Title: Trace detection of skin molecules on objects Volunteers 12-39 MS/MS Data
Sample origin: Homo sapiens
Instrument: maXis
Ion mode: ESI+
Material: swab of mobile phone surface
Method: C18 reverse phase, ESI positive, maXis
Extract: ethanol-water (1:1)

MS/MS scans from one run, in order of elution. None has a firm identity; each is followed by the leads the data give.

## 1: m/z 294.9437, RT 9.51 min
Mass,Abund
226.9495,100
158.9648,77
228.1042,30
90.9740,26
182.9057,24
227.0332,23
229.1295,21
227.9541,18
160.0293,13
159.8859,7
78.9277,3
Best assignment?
Likely inorganic or metal-containing ion. Confidence 0.80.

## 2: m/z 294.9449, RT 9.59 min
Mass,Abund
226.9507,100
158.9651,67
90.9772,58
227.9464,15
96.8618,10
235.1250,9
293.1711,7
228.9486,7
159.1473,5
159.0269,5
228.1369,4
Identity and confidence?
Likely inorganic or metal-containing ion. Confidence 0.80.

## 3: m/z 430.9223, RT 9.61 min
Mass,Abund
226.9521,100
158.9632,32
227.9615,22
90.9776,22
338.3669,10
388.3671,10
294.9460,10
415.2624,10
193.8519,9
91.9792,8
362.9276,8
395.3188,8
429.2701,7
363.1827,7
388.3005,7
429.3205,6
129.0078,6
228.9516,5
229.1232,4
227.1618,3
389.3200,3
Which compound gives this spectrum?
Likely inorganic or metal-containing ion. Confidence 0.80.

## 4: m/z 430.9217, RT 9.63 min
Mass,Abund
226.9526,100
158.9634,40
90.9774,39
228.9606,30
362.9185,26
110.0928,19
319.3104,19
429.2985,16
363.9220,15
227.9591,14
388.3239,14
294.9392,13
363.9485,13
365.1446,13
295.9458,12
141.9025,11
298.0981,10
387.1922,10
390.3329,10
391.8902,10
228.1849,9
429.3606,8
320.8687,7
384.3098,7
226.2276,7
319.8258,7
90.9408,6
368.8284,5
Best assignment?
Likely inorganic or metal-containing ion. Confidence 0.65.

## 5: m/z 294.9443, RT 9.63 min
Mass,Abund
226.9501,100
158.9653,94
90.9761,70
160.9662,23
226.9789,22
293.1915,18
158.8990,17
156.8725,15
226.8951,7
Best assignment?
Probably not a sample metabolite as such: salt cluster ion, C4O4F6Na3+. Confidence 0.97.

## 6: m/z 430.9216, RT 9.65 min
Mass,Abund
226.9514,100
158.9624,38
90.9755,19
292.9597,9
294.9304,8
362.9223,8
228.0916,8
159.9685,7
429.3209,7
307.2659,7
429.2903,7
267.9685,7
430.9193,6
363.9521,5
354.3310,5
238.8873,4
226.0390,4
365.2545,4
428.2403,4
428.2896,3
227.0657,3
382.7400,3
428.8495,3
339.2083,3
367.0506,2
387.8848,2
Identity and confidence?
Likely inorganic or metal-containing ion. Confidence 0.80.

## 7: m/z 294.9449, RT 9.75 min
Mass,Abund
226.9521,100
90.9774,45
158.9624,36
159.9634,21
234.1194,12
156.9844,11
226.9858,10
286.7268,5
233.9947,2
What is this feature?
Likely inorganic or metal-containing ion. Confidence 0.80.

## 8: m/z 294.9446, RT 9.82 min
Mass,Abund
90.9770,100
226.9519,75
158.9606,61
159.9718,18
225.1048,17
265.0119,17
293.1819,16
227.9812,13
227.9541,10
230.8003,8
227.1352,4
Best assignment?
Probably not a sample metabolite as such: salt cluster ion, C4O4F6Na3+. Confidence 0.97.

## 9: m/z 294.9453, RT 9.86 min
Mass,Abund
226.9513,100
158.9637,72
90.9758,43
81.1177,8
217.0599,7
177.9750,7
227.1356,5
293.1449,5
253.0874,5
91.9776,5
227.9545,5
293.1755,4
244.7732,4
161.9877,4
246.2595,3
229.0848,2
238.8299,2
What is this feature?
Probably not a sample metabolite as such: salt cluster ion, C4O4F6Na3+. Confidence 0.97.

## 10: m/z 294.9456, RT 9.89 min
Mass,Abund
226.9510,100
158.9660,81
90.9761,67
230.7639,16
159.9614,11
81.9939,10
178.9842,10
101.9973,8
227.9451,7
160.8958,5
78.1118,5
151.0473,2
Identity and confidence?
Likely inorganic or metal-containing ion. Confidence 0.80.

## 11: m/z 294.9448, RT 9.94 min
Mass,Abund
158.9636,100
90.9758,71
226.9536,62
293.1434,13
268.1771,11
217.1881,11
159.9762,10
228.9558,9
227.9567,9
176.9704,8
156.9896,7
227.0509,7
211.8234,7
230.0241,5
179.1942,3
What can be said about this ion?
Probably not a sample metabolite as such: salt cluster ion, C4O4F6Na3+. Confidence 0.97.

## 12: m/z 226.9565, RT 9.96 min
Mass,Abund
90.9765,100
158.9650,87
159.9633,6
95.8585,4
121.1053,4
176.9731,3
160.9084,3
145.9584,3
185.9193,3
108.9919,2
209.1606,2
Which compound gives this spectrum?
Likely inorganic or metal-containing ion. Confidence 0.65.

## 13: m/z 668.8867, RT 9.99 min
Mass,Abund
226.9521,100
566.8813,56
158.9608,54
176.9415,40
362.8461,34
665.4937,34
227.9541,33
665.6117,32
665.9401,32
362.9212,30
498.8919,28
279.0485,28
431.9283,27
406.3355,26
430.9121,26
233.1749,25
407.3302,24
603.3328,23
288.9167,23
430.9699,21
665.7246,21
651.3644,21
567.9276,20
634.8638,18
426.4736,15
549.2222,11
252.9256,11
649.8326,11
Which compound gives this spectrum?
Likely inorganic or metal-containing ion. Confidence 0.65.
